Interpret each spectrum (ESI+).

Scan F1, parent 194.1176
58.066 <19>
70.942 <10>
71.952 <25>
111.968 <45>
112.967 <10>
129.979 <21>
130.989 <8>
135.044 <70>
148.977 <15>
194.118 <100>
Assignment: [M]+ of C11H16NO2; best candidate, uncertain: (4-carboxyphenyl)methyl-trimethylazanium, C[N+](C)(C)Cc1ccc(C(=O)O)cc1. Elutes at 7.2 min.

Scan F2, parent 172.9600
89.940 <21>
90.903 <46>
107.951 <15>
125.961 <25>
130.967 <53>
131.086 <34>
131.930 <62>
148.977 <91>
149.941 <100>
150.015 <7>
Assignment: Reads as inorganic or metal-containing ion. Elutes at 7.2 min.

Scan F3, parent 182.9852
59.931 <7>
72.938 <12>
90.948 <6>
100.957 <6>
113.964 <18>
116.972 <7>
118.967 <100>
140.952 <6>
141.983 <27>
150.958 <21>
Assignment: Reads as inorganic or metal-containing ion. Elutes at 7.2 min.

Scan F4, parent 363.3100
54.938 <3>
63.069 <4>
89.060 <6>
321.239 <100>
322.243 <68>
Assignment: Ion formula C20H43O5+; adduct and structure open. This scan alone may not settle the call. Much of the strong signal is not assigned to this ion. Elutes at 7.2 min.

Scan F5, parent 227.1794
90.977 <10>
105.071 <2> C8H9+
133.102 <3> C10H13+
143.087 <6>
145.102 <4>
157.102 <13> C12H13+
171.117 <21> C13H15+
185.133 <14> C14H17+
199.150 <3>
227.180 <100> C17H23+ (precursor)
Assignment: Ion formula C17H23+; adduct and structure open. This scan alone may not settle the call. Elutes at 7.3 min.
Structure candidates for C17H24O [M+H-H2O]+, most likely first: Cc1ccc2c(c1)CCC(C)(O)CCC1(C)CC21 (8%); 1,1,4a,6-tetramethyl-3,4,9,9a-tetrahydro-2H-fluoren-9-ol, Cc1ccc2c(c1)C1(C)CCCC(C)(C)C1C2O (5%); CC1(C)CCC(C)(C)c2cc3c(cc21)CCC3O (4%); something else (83%)

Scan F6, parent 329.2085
54.050 <2>
81.070 <3> C6H9+
83.085 <2> C6H11+
95.086 <3> C7H11+
109.101 <11> C8H13+
114.951 <2>
121.102 <4> C9H13+
208.884 <2>
298.374 <3>
329.209 <100> C19H30NaO3+ (precursor)
Assignment: Ion formula probably C19H30NaO3+. Elutes at 7.2 min.
Structure candidates for C19H30O3 [M+Na]+, most likely first: 4-(Dodecyloxy)benzoic acid, CCCCCCCCCCCCOc1ccc(C(=O)O)cc1 (16%); something else (84%)

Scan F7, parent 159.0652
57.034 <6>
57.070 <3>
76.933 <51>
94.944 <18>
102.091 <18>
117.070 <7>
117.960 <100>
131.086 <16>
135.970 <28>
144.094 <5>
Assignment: Reads as inorganic or metal-containing ion. This scan alone may not settle the call. Elutes at 7.2 min.

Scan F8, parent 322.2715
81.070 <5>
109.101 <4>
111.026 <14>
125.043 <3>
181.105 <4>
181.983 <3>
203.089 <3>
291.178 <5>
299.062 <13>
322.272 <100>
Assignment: Ion formula C18H37NNaO2+; adduct and structure open. Another ion of the same compound would help confirm this. Elutes at 7.3 min.

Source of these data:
Source: Mus musculus
Instrument: Q Exactive
Sample metadata: material: stool; sleep: sleep deprivation; treatment: MV; strain: C57BL/6N; time: necropsy; extract: methanol-water (1:1); latitude and longitude as deposited: 42.06 N, 87.67 W; method: C18 reverse phase, positive mode, Q Exactive
Data set: ONR Primary - Stool
